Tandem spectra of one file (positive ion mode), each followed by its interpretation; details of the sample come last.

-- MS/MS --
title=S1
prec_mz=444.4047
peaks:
67.053;0.07 [C5H7+]
69.070;0.05 [C5H9+]
81.070;0.07 [C6H9+]
83.086;0.04
85.101;0.03
95.085;0.04 [C7H11+]
97.100;0.04 [C7H13+]
109.101;0.10 [C8H13+]
123.117;0.07 [C9H15+]
125.132;0.03
138.126;0.04
139.078;0.04
161.130;0.03
165.089;0.09
181.192;0.03
193.194;0.05 [C14H25+]
205.119;0.04
207.208;0.06
237.185;0.03
249.256;0.05
251.198;0.04
263.271;0.05
265.216;0.09
279.226;0.05
293.246;0.03
391.355;1.00 [C26H47O2+ (loss of 2 H2O + NH3)]
392.362;0.06
427.350;0.04
Call: Best ion formula, uncertain: C26H54NO4+. (p = 0.65).

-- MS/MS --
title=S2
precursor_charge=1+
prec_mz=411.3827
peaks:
57.070;1.00 [C4H9+]
69.070;0.54 [C5H9+]
71.086;0.81 [C5H11+]
81.070;0.48 [C6H9+]
83.086;0.70 [C6H11+]
85.102;0.19 [C6H13+]
88.112;0.15
95.086;0.83 [C7H11+]
97.101;0.61 [C7H13+]
109.102;0.34 [C8H13+]
111.080;0.12 [C7H11O+]
111.117;0.26 [C8H15+]
119.086;0.21 [C9H11+]
123.079;0.12 [C8H11O+]
123.116;0.15 [C9H15+]
125.131;0.16
147.116;0.13 [C11H15+]
149.131;0.16
155.143;0.54 [C10H19O+]
155.987;0.24
170.003;0.16
198.033;0.18
212.048;0.15
226.063;0.17
245.226;0.25
253.251;0.13
263.235;0.22
281.245;0.32
Call: Likely formula C26H50O3 ([M+H]+, ion C26H51O3+). (p = 0.76).

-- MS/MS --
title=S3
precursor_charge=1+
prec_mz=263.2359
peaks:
43.056;0.09
55.055;0.48 [C4H7+]
57.034;0.10 [C3H5O+]
57.071;0.22 [C4H9+]
67.055;0.45 [C5H7+ (loss of C13H24O)]
69.071;0.13
71.086;0.10 [C5H11+ (loss of C13H20O)]
81.070;0.70 [C6H9+ (loss of C12H22O)]
83.048;0.09 [C5H7O+ (loss of C13H24)]
83.084;0.13
93.070;0.35 [C7H9+ (loss of C11H22O)]
95.086;1.00 [C7H11+ (loss of C11H20O)]
97.100;0.09
105.069;0.14 [C8H9+ (loss of C10H22O)]
107.085;0.17 [C8H11+ (loss of C10H20O)]
109.101;0.73 [C8H13+ (loss of C10H18O)]
119.087;0.10
121.102;0.11 [C9H13+ (loss of C9H18O)]
123.117;0.11 [C9H15+ (loss of C9H16O)]
133.100;0.16 [C10H13+ (loss of C8H18O)]
135.116;0.18 [C10H15+ (loss of C8H16O)]
147.114;0.15
149.131;0.17
161.130;0.13
179.101;0.09
189.163;0.16 [C14H21+ (loss of C4H10O)]
245.223;0.17
263.234;0.22 [precursor]
Call: Ion formula C18H31O+; adduct and structure open. (p = 1.00).

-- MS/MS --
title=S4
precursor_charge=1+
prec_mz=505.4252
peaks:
57.070;0.11 [C4H9+]
67.054;0.13 [C5H7+]
69.069;0.09 [C5H9+]
81.070;0.15 [C6H9+]
83.086;0.19 [C6H11+]
95.085;0.16 [C7H11+]
97.101;0.17 [C7H13+]
109.101;0.08 [C8H13+]
121.100;0.19 [C9H13+]
123.117;0.10 [C9H15+]
133.100;0.08
137.133;0.06 [C10H17+]
145.101;0.12 [C11H13+]
171.116;0.12 [C13H15+]
177.164;0.07 [C13H21+]
184.072;0.10 [C9H12O4+•]
191.176;0.08
223.169;0.07 [C14H23O2+]
237.185;0.06 [C15H25O2+]
265.216;0.08 [C17H29O2+]
279.232;0.14 [C18H31O2+]
347.288;0.06
357.277;0.09
445.401;0.11 [C30H53O2+ (loss of C2H4O2)]
459.421;0.09
469.403;0.40 [C32H53O2+ (loss of 2 H2O)]
487.411;0.39
505.423;1.00 [precursor]
Call: Best ion formula, uncertain: C32H57O4+. (p = 0.90).

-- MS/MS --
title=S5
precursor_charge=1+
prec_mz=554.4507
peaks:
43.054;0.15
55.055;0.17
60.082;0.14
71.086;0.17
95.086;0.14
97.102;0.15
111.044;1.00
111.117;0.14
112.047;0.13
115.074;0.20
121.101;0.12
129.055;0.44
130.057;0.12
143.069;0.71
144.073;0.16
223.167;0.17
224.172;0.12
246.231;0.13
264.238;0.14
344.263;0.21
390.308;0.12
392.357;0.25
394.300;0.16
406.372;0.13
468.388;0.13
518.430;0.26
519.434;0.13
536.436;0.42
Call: Losses from the precursor: 2 H2O to 518.430. Small ions: 129.055 C6H9O3+, 121.101 C9H13+, 111.117 C8H15+, 111.044 C6H7O2+, 97.102 C7H13+, 55.055 C4H7+, 43.054 C3H7+. Formula: undetermined. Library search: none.

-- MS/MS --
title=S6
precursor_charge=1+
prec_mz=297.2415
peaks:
43.018;0.16 [C2H3O+]
43.055;0.21 [C3H7+]
55.055;0.39 [C4H7+]
57.035;0.10
57.070;0.26 [C4H9+]
67.054;0.62 [C5H7+]
69.070;0.73 [C5H9+]
71.086;0.39 [C5H11+]
79.054;0.22 [C6H7+]
81.070;1.00 [C6H9+]
83.086;0.35 [C6H11+]
91.055;0.12 [C7H7+]
93.070;0.27 [C7H9+]
95.086;0.63 [C7H11+]
97.101;0.40 [C7H13+]
107.085;0.21 [C8H11+ (loss of C10H22O3)]
109.101;0.45 [C8H13+ (loss of C10H20O3)]
111.079;0.10
119.086;0.13 [C9H11+ (loss of C9H22O3)]
121.101;0.28 [C9H13+ (loss of C9H20O3)]
123.115;0.24
125.096;0.26 [C8H13O+ (loss of C10H20O2)]
133.101;0.17 [C10H13+ (loss of C8H20O3)]
135.116;0.30 [C10H15+ (loss of C8H18O3)]
137.132;0.15 [C10H17+ (loss of C8H16O3)]
153.127;0.13 [C10H17O+ (loss of C8H16O2)]
173.132;0.11
261.219;0.10
Call: A weak lead: FA 18:1;O2, C18H34O4, [M+H-H2O]+. (p = 0.53).

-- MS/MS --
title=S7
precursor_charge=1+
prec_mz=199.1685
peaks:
41.039;0.16 [C3H5+ (loss of C9H18O2)]
43.019;0.08 [C2H3O+ (loss of C10H20O)]
43.055;0.31 [C3H7+ (loss of C9H16O2)]
55.018;0.04 [C3H3O+ (loss of C9H20O)]
55.055;1.00 [C4H7+ (loss of C8H16O2)]
57.034;0.08 [C3H5O+ (loss of C9H18O)]
57.070;0.14 [C4H9+ (loss of C8H14O2)]
59.049;0.04
67.054;0.08 [C5H7+ (loss of C7H16O2)]
69.032;0.03
69.070;0.58 [C5H9+ (loss of C7H14O2)]
71.085;0.05 [C5H11+ (loss of C7H12O2)]
79.053;0.05
81.057;0.03
81.070;0.17 [C6H9+ (loss of C6H14O2)]
83.085;0.12 [C6H11+ (loss of C6H12O2)]
87.080;0.03
91.054;0.03
93.070;0.22 [C7H9+ (loss of C5H14O2)]
95.086;0.09 [C7H11+ (loss of C5H12O2)]
97.066;0.14
97.101;0.15 [C7H13+ (loss of C5H10O2)]
107.085;0.12 [C8H11+ (loss of C4H12O2)]
111.080;0.06 [C7H11O+ (loss of C5H12O)]
119.087;0.03
121.099;0.03
123.116;0.03
163.146;0.05
Call: Likely formula C12H22O2 ([M+H]+, ion C12H23O2+). A better scan would help confirm this. (p = 0.81).

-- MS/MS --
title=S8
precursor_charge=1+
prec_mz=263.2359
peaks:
43.055;0.43 [C3H7+]
55.055;0.27 [C4H7+]
57.033;0.10 [C3H5O+]
57.071;0.25 [C4H9+]
67.054;0.59 [C5H7+ (loss of C13H24O)]
69.069;0.13 [C5H9+ (loss of C13H22O)]
71.086;0.12 [C5H11+ (loss of C13H20O)]
79.054;0.56 [C6H7+ (loss of C12H24O)]
81.070;1.00 [C6H9+ (loss of C12H22O)]
83.086;0.32 [C6H11+ (loss of C12H20O)]
85.102;0.17 [C6H13+ (loss of C12H18O)]
91.054;0.21 [C7H7+ (loss of C11H24O)]
93.071;0.47
95.086;0.96 [C7H11+ (loss of C11H20O)]
107.086;0.37 [C8H11+ (loss of C10H20O)]
109.101;0.28 [C8H13+ (loss of C10H18O)]
121.102;0.45 [C9H13+ (loss of C9H18O)]
123.116;0.24 [C9H15+ (loss of C9H16O)]
133.102;0.29 [C10H13+ (loss of C8H18O)]
137.095;0.20 [C9H13O+ (loss of C9H18)]
147.116;0.28 [C11H15+ (loss of C7H16O)]
149.134;0.40
159.116;0.10
161.131;0.20 [C12H17+ (loss of C6H14O)]
163.149;0.22
165.126;0.11 [C11H17O+ (loss of C7H14)]
189.158;0.15
232.078;0.10
Call: Ion formula C18H31O+; adduct and structure open. Class: Fatty Acyls. (p = 1.00).

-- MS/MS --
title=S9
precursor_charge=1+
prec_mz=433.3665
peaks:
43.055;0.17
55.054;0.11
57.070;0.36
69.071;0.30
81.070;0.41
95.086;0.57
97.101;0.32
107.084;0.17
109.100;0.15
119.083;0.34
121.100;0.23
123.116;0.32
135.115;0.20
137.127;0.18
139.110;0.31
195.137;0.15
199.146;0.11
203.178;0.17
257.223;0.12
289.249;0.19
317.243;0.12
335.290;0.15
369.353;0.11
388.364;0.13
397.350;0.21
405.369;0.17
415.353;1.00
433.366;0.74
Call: Best ion formula, uncertain: C28H49O3+.

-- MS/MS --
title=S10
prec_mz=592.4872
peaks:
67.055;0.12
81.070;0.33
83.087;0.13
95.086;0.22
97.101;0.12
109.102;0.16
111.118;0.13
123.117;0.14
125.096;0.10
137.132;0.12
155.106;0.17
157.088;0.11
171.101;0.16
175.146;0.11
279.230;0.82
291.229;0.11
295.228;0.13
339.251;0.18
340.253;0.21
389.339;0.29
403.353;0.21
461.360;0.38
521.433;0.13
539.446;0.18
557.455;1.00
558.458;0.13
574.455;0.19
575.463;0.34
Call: Small ions: 171.101 C9H15O3+, 137.132 C10H17+, 125.096 C8H13O+, 123.117 C9H15+, 97.101 C7H13+, 95.086 C7H11+, 81.070 C6H9+. Formula: undetermined. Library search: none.

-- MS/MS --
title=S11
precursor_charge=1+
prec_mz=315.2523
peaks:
55.055;0.41 [C4H7+]
57.071;0.14
59.049;0.18 [C3H7O+]
67.055;1.00 [C5H7+]
68.997;0.14 [C3HO2+]
69.070;0.33 [C5H9+]
81.070;0.99 [C6H9+]
83.086;0.27 [C6H11+]
93.069;0.38 [C7H9+]
95.086;0.78 [C7H11+]
97.102;0.52 [C7H13+]
99.081;0.21 [C6H11O+]
107.087;0.51
109.101;0.64 [C8H13+]
111.080;0.14 [C7H11O+]
119.084;0.29 [C9H11+ (loss of C9H24O4)]
121.102;0.28 [C9H13+ (loss of C9H22O4)]
123.117;0.23 [C9H15+ (loss of C9H20O4)]
131.085;0.37 [C10H11+ (loss of C8H24O4)]
135.116;0.22 [C10H15+ (loss of C8H20O4)]
137.132;0.18 [C10H17+ (loss of C8H18O4)]
139.111;0.20 [C9H15O+ (loss of C9H20O3)]
147.116;0.24 [C11H15+ (loss of C7H20O4)]
163.146;0.23
165.123;0.19
185.113;0.18
187.146;0.19
279.230;0.19 [C18H31O2+ (loss of 2 H2O)]
Call: Likely formula C18H34O4 ([M+H]+, ion C18H35O4+). Class: Fatty Acyls. (p = 0.78).

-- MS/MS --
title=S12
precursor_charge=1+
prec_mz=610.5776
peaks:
57.071;0.02
71.084;0.02
81.070;0.03 [C6H9+]
83.086;0.04 [C6H11+]
95.085;0.02
97.102;0.04 [C7H13+]
109.099;0.02
125.097;0.02
151.075;0.05 [C9H11O2+]
155.104;0.03
167.070;0.10 [C9H11O3+]
168.072;0.04
245.225;0.02
255.229;0.12
277.215;0.06 [C18H29O2+]
279.229;0.05
283.262;0.59 [C18H35O2+]
284.265;0.05
295.223;0.03
311.293;0.10 [C20H39O2+]
391.352;0.02
433.368;0.06
434.369;0.18
435.376;0.02
529.453;0.02
557.453;0.02
575.463;0.02
610.575;1.00 [precursor]
Call: Best ion formula, uncertain: C38H76NO4+. A better scan would help confirm this. (p = 0.71).
Structure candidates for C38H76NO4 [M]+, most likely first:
bis(2-hexadecanoyloxyethyl)-dimethylazanium, CCCCCCCCCCCCCCCC(=O)OCC[N+](C)(C)CCOC(=O)CCCCCCCCCCCCCCC: 0.23
none of these: 0.77

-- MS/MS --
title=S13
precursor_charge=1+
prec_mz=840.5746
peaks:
86.095;0.02
104.107;0.02
184.072;0.80 [C5H15NO4P+]
185.074;0.03
740.486;0.02
822.564;0.08 [C46H81NO9P+ (loss of H2O)]
840.572;1.00 [precursor]
Call: A weak lead: PS 40:4, C46H82NO10P, [M+H]+. The call may need more than this one scan. (p = 0.59).

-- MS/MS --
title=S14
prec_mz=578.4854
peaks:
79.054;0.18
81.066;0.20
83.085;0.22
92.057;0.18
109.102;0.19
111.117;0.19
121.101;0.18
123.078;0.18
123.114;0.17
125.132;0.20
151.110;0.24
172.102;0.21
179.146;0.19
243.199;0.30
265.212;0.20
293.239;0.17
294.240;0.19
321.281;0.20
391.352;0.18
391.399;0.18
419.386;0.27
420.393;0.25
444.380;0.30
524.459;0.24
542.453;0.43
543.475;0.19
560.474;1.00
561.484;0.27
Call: Losses from the precursor: H2O to 560.474. Small ions: 125.132 C9H17+, 121.101 C9H13+, 111.117 C8H15+, 83.085 C6H11+, 79.054 C6H7+. Formula: undetermined. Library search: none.

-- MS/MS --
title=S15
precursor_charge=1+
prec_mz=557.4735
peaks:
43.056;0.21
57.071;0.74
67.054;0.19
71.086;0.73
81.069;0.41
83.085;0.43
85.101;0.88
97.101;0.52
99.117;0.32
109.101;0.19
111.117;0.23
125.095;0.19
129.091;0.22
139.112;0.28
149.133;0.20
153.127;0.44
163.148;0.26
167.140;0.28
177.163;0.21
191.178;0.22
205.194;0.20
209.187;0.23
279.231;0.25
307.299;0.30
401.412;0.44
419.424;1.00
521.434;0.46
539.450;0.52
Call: Small ions: 163.148 C12H19+, 153.127 C10H17O+, 129.091 C7H13O2+, 111.117 C8H15+, 109.101 C8H13+, 97.101 C7H13+, 85.101 C6H13+, 83.085 C6H11+, 81.069 C6H9+, 71.086 C5H11+, 67.054 C5H7+. Formula: undetermined. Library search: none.

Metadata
Organism: Homo sapiens
Acquired on: 6545 Q-TOF LC/MS
Study: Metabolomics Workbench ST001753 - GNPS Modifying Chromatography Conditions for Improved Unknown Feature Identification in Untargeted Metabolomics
Tags: GNPS
